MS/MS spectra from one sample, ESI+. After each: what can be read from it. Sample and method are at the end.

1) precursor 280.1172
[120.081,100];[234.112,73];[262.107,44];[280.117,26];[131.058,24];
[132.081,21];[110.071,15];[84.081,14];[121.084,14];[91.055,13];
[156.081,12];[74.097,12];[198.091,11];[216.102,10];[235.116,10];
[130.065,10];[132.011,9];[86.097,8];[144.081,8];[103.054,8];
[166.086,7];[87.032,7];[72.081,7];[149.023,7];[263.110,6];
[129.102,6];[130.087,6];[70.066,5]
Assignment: Best ion formula, uncertain: C14H18NO5+. Estimated probability 0.59. Retention 0.6 min.
Peak formulas, by exact mass: 280.117 precursor; 234.112 C13H16NO3+ (loss of CH2O2); 216.102 C13H14NO2+ (loss of CH2O2 + H2O); 198.091 C13H12NO+ (loss of CH6O4); 166.086 C9H12NO2+ (loss of C5H6O3); 156.081 C11H10N+ (loss of C3H8O5); 149.023 C8H5O3+ (loss of C6H13NO2); 144.081 C10H10N+ (loss of C4H8O5); 132.081 C9H10N+ (loss of C5H8O5); 130.087 C6H12NO2+ (loss of C8H6O3); 130.065 C9H8N+ (loss of C5H10O5); 120.081 C8H10N+ (loss of C6H8O5); 103.054 C8H7+ (loss of C6H11NO5); 91.055 C7H7+ (loss of C7H11NO5); 86.097 C5H12N+ (loss of C9H6O5); 84.081 C5H10N+ (loss of C9H8O5); 74.097 C4H12N+; 72.081 C4H10N+; 70.066 C4H8N+

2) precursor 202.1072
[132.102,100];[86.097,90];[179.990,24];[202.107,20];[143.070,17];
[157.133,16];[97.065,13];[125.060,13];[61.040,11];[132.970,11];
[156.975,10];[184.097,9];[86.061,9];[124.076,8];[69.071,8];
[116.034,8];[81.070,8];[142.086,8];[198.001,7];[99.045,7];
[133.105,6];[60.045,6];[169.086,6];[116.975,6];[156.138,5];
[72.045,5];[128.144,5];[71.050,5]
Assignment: C9H16NO4+; most likely C9H15NO4 as [M+H]+. No structure assigned. Likely class: Carboxylic acids and derivatives. Estimated probability 0.75. Retention 0.6 min.
Peak formulas, by exact mass: 202.107 precursor; 184.097 C9H14NO3+ (loss of H2O); 143.070 C7H11O3+ (loss of C2H5NO); 142.086 C7H12NO2+ (loss of C2H4O2); 132.102 C6H14NO2+ (loss of C3H2O2); 125.060 C7H9O2+ (loss of C2H7NO2); 124.076 C7H10NO+ (loss of C2H6O3); 116.034 C4H6NO3+ (loss of C5H10O); 99.045 C5H7O2+ (loss of C4H9NO2); 97.065 C6H9O+ (loss of C3H7NO3); 86.097 C5H12N+ (loss of C4H4O4); 86.061 C4H8NO+ (loss of C5H8O3); 81.070 C6H9+ (loss of C3H7NO4); 72.045 C3H6NO+ (loss of C6H10O3); 71.050 C4H7O+ (loss of C5H9NO3); 69.071 C5H9+ (loss of C4H7NO4); 60.045 C2H6NO+ (loss of C7H10O3)

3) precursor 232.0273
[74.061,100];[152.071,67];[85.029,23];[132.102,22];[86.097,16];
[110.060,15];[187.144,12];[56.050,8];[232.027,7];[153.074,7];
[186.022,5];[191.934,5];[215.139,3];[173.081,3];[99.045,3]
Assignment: The ion is C8H10NO5S+. Retention 0.6 min.

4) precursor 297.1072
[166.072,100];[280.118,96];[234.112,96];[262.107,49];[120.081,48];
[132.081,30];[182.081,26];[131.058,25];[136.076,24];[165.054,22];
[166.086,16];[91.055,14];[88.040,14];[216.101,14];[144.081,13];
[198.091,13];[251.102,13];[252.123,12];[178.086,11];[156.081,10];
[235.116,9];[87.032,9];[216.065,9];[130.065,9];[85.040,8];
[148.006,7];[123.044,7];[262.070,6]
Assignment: Tentatively Aspartyltyrosine, NC(CC(=O)O)C(=O)NC(Cc1ccc(O)cc1)C(=O)O or a related isomer (C13H16N2O6, [M+H]+). Estimated probability 0.51. Retention 0.5 min.
Structure candidates for C13H16N2O6 [M+H]+, most likely first: Aspartyltyrosine, NC(CC(=O)O)C(=O)NC(Cc1ccc(O)cc1)C(=O)O (36%); NC(=O)CC(NC(Cc1ccc(O)cc1)C(=O)O)C(=O)O (4%); not listed (60%)
Peak formulas, by exact mass: 251.102 C12H15N2O4+ (loss of CH2O2); 216.065 C12H10NO3+ (loss of CH7NO3); 182.081 C9H12NO3+ (loss of C4H5NO3); 178.086 C10H12NO2+ (loss of C3H5NO4); 166.086 C9H12NO2+ (loss of C4H5NO4); 166.072 C5H12NO5+ (loss of C8H5NO); 165.054 C9H9O3+ (loss of C4H8N2O3); 156.081 C11H10N+ (loss of C2H7NO6); 144.081 C10H10N+ (loss of C3H7NO6); 136.076 C8H10NO+ (loss of C5H7NO5); 132.081 C9H10N+ (loss of C4H7NO6); 130.065 C9H8N+ (loss of C4H9NO6); 123.044 C7H7O2+ (loss of C6H10N2O4); 120.081 C8H10N+ (loss of C5H7NO6); 91.055 C7H7+; 88.040 C3H6NO2+; 85.040 C3H5N2O+

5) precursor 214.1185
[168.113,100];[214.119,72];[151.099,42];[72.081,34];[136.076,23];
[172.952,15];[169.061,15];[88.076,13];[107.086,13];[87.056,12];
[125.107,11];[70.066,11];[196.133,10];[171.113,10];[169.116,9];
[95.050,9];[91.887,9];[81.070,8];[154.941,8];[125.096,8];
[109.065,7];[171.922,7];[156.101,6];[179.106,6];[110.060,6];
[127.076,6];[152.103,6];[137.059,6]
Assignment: C9H16N3O3+; most likely C9H15N3O3 as [M+H]+. No structure assigned. Likely class: Carboxylic acids and derivatives. Estimated probability 0.76. Retention 0.6 min.
Peak formulas, by exact mass: 214.119 precursor; 171.113 C8H15N2O2+ (loss of HNCO); 169.061 C7H9N2O3+ (loss of C2H7N); 168.113 C8H14N3O+ (loss of CH2O2); 137.059 C8H9O2+ (loss of CH7N3O); 136.076 C8H10NO+ (loss of CH6N2O2); 127.076 C7H11O2+ (loss of C2H5N3O); 125.107 C7H13N2+ (loss of C2H3NO3); 125.096 C8H13O+ (loss of CH3N3O2); 110.060 C6H8NO+ (loss of C3H8N2O2); 109.065 C7H9O+ (loss of C2H7N3O2); 107.086 C8H11+ (loss of CH5N3O3); 95.050 C6H7O+ (loss of C3H9N3O2); 88.076 C4H10NO+ (loss of C5H6N2O2); 87.056 C3H7N2O+ (loss of C6H9NO2); 81.070 C6H9+ (loss of C3H7N3O3); 72.081 C4H10N+ (loss of C5H6N2O3); 70.066 C4H8N+ (loss of C5H8N2O3)

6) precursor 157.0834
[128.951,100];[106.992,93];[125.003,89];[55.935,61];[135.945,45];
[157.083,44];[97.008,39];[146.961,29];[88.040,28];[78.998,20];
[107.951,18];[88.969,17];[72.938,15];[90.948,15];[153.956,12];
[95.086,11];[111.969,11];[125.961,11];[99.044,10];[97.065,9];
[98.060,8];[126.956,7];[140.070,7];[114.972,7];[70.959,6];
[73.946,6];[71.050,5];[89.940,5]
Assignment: The ion is C6H14NaO3+. Another ion of the same compound would help confirm this. Much of the strong signal is not assigned to this ion. Retention 0.6 min.

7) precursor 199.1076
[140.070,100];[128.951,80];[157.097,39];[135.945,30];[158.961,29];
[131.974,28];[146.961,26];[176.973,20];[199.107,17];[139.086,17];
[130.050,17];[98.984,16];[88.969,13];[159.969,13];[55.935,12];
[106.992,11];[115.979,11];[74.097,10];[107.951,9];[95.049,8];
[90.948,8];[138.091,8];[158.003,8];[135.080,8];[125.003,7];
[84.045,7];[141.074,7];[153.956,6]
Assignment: C9H15N2O3+; most likely C9H14N2O3 as [M+H]+. No structure assigned. Much of the strong signal is not assigned to this ion. Retention 0.6 min.

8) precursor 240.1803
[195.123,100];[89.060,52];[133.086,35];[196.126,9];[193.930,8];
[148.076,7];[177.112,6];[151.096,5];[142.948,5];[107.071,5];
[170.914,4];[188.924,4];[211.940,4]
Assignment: [M+NH4]+ of C10H22O5, probably 3,6,9,12-Tetraoxatetradecan-1-ol, CCOCCOCCOCCOCCO. Likely class: Organooxygen compounds. Estimated probability 0.72. Retention 0.6 min.
Structure candidates for C10H22O5 [M+NH4]+, most likely first: 3,6,9,12-Tetraoxatetradecan-1-ol, CCOCCOCCOCCOCCO (72%); not listed (28%)
Peak formulas, by exact mass: 195.123 C8H19O5+ (loss of C2H7N); 177.112 C8H17O4+ (loss of C2H9NO); 151.096 C6H15O4+ (*OCCOCCOCCO); 107.071 C4H11O3+ (*OCCOCCO); 89.060 C4H9O2+ (loss of C6H17NO3)

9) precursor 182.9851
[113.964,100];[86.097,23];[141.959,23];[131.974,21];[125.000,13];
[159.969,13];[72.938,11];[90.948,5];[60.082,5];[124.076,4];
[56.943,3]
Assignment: Likely inorganic or metal-containing ion. Estimated probability 0.80. Retention 0.6 min.

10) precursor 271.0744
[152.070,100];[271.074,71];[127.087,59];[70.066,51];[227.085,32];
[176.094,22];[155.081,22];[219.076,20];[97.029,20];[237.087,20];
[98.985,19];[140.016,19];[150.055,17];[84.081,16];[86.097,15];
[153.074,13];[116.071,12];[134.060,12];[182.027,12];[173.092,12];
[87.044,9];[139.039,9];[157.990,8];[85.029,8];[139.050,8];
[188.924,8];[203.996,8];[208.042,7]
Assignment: Best ion formula, uncertain: C11H15N2O4S+. Estimated probability 0.51. Retention 0.5 min.
Structure candidates for C11H14N2O4S [M+H]+, most likely first: 3-(Cystein-S-yl)paracetamol, CC(=O)Nc1ccc(O)c(SCC(N)C(=O)O)c1 (40%); not listed (60%)
Peak formulas, by exact mass: 271.074 precursor; 237.087 C11H13N2O4+ (loss of H2S); 227.085 C10H15N2O2S+ (loss of CO2); 219.076 C11H11N2O3+ (loss of H4OS); 208.042 C10H10NO2S+ (loss of CH5NO2); 182.027 C8H8NO2S+ (loss of C3H7NO2); 176.094 C10H12N2O+•; 173.092 C7H13N2O3+ (loss of C4H2OS); 155.081 C7H11N2O2+ (loss of C4H4O2S); 152.070 C8H10NO2+ (loss of C3H5NO2S); 150.055 C8H8NO2+ (loss of C3H7NO2S); 140.016 C6H6NOS+ (loss of C5H9NO3); 139.050 C6H7N2O2+ (loss of C5H8O2S); 139.039 C7H7O3+ (loss of C4H8N2OS); 134.060 C8H8NO+ (loss of C3H7NO3S); 127.087 C6H11N2O+ (loss of C5H4O3S); 116.071 C5H10NO2+ (loss of C6H5NO2S); 97.029 C5H5O2+ (loss of C6H10N2O2S); 87.044 C4H7O2+ (loss of C7H8N2O2S); 86.097 C5H12N+ (loss of C6H3NO4S); 85.029 C4H5O2+ (loss of C7H10N2O2S); 84.081 C5H10N+ (loss of C6H5NO4S); 70.066 C4H8N+

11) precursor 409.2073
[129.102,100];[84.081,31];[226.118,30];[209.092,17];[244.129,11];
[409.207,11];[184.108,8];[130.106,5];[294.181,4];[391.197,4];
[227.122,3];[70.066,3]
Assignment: Likely Asp-Lys-Phe, NCCCCC(NC(=O)C(N)CC(=O)O)C(=O)NC(Cc1ccccc1)C(=O)O or a close isomer (C19H28N4O6, [M+H]+). Likely class: Polypeptides. Estimated probability 0.71. Retention 0.6 min.
Structure candidates for C19H28N4O6 [M+H]+, most likely first: Asp-Lys-Phe, NCCCCC(NC(=O)C(N)CC(=O)O)C(=O)NC(Cc1ccccc1)C(=O)O (71%); not listed (29%)
Peak formulas, by exact mass: 409.207 precursor; 226.118 C10H16N3O3+ (loss of C9H13NO3); 209.092 C10H13N2O3+; 184.108 C8H14N3O2+; 129.102 C6H13N2O+; 84.081 C5H10N+

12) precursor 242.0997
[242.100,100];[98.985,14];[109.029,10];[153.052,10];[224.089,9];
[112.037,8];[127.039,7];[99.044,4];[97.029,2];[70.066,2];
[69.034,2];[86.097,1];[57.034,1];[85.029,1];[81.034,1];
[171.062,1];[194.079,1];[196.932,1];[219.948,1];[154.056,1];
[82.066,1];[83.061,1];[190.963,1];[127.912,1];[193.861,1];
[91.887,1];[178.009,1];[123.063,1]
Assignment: [M+Na]+ of C9H17NO5, probably pantothenic acid, CC(C)(CO)C(O)C(=O)NCCC(=O)O. Estimated probability 0.79. Retention 0.6 min.
Structure candidates for C9H17NO5 [M+Na]+, most likely first: pantothenic acid, CC(C)(CO)C(O)C(=O)NCCC(=O)O (79%); not listed (21%)
Peak formulas, by exact mass: 242.100 precursor; 224.089 C9H15NNaO4+ (loss of H2O); 194.079 C8H13NNaO3+ (loss of CH4O2); 171.062 C6H12NaO4+ (loss of C3H5NO); 153.052 C6H10NaO3+ (loss of C3H7NO2); 127.039 C6H7O3+ (loss of C3H10NNaO2); 112.037 C3H7NNaO2+ (loss of C6H10O3); 109.029 C6H5O2+ (loss of C3H12NNaO3); 99.044 C5H7O2+ (loss of C4H10NNaO3); 97.029 C5H5O2+ (loss of C4H12NNaO3); 86.097 C5H12N+ (loss of C4H5NaO5); 85.029 C4H5O2+ (loss of C5H12NNaO3); 82.066 C5H8N+ (loss of C4H9NaO5); 81.034 C5H5O+ (loss of C4H12NNaO4); 70.066 C4H8N+ (loss of C5H9NaO5); 69.034 C4H5O+ (loss of C5H12NNaO4); 57.034 C3H5O+ (loss of C6H12NNaO4)

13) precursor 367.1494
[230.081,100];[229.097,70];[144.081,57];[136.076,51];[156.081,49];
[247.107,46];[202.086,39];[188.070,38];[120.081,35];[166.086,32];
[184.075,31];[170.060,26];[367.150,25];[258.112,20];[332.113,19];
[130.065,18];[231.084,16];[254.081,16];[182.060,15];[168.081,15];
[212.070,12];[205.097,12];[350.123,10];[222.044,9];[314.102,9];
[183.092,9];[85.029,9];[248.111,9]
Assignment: Mass differences fit NH3 to 350.123, H2O + NH3 to 332.113, C6H10O5 to 205.097. By mass alone: 144.081 C10H10N+, 136.076 C8H10NO+, 130.065 C9H8N+, 120.081 C8H10N+, 85.029 C4H5O2+. Possible markers: 136.076 (tyrosine immonium), 130.065 (indole methylene), 120.081 (phenylalanine immonium). Retention 0.5 min.

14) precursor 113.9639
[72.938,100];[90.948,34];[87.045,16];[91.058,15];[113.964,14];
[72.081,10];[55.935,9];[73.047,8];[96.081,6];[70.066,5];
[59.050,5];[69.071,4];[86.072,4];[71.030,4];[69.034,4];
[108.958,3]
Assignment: Reads as iron adduct ion (FeC2H4NO+). Estimated probability 0.97. Retention 0.5 min.

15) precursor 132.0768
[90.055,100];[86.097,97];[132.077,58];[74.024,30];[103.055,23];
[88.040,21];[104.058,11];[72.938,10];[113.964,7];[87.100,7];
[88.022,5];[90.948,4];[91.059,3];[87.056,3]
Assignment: [M+H]+ of C4H9N3O2, probably Creatine, CN(CC(=O)O)C(=N)N. Likely class: Carboxylic acids and derivatives. Estimated probability 0.85. Retention 0.5 min.
Structure candidates for C4H9N3O2 [M+H]+, most likely first: Creatine, CN(CC(=O)O)C(=N)N (85%); not listed (15%)
Peak formulas, by exact mass: 132.077 precursor; 90.055 C3H8NO2+ (loss of CH2N2); 88.040 C3H6NO2+ (loss of CH4N2); 74.024 C2H4NO2+ (loss of C2H6N2)

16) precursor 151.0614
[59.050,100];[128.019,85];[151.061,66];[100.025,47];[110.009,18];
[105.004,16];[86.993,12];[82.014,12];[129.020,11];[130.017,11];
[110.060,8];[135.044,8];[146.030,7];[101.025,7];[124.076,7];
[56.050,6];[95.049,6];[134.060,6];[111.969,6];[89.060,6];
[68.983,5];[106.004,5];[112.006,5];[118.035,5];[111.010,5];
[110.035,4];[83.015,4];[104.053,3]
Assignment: Best ion formula, uncertain: C5H12NO2S+. The selected precursor is its M+1 isotope peak. Retention 0.5 min.

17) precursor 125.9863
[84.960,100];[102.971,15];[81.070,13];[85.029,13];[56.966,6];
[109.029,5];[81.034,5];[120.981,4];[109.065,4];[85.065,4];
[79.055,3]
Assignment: Reads as calcium adduct ion (CaC3H4NO2+). Estimated probability 0.65. Retention 0.6 min.

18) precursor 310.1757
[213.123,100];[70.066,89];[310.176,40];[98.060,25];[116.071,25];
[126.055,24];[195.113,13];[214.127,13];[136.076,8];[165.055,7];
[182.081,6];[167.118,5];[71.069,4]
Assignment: Likely Pro-Pro-Pro, O=C(O)C1CCCN1C(=O)C1CCCN1C(=O)C1CCCN1 or a close isomer (C15H23N3O4, [M+H]+). Likely class: Polypeptides. Estimated probability 0.78. Retention 0.6 min.
Structure candidates for C15H23N3O4 [M+H]+, most likely first: Pro-Pro-Pro, O=C(O)C1CCCN1C(=O)C1CCCN1C(=O)C1CCCN1 (78%); not listed (22%)
Peak formulas, by exact mass: 310.176 precursor; 213.123 C10H17N2O3+ (loss of C5H7NO); 195.113 C10H15N2O2+ (loss of C5H9NO2); 182.081 C9H12NO3+ (loss of C6H12N2O); 167.118 C9H15N2O+ (loss of C6H9NO3); 165.055 C9H9O3+ (loss of C6H15N3O); 136.076 C8H10NO+ (loss of C7H14N2O3); 126.055 C6H8NO2+ (loss of C9H16N2O2); 116.071 C5H10NO2+ (loss of C10H14N2O2); 98.060 C5H8NO+; 70.066 C4H8N+

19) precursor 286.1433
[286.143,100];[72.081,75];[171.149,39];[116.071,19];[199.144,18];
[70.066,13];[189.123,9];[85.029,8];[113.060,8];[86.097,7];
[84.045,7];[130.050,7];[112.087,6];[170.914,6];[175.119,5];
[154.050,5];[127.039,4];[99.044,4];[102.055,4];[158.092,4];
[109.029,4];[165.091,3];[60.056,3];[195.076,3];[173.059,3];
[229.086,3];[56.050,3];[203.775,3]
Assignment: Best ion formula, uncertain: C17H20NO3+. Estimated probability 0.51. Retention 0.5 min.
Peak formulas, by exact mass: 286.143 precursor; 165.091 C10H13O2+ (loss of C7H7NO); 154.050 C7H8NO3+ (loss of C10H12); 130.050 C5H8NO3+ (loss of C12H12); 127.039 C6H7O3+ (loss of C11H13N); 116.071 C5H10NO2+ (loss of C12H10O); 113.060 C6H9O2+ (loss of C11H11NO); 109.029 C6H5O2+ (loss of C11H15NO); 102.055 C4H8NO2+ (loss of C13H12O); 99.044 C5H7O2+ (loss of C12H13NO); 86.097 C5H12N+; 85.029 C4H5O2+; 84.045 C4H6NO+; 72.081 C4H10N+; 70.066 C4H8N+

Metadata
Species: Homo sapiens
Instrument: Q Exactive
Study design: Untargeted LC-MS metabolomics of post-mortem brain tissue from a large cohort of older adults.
Material: brain tissue
Study: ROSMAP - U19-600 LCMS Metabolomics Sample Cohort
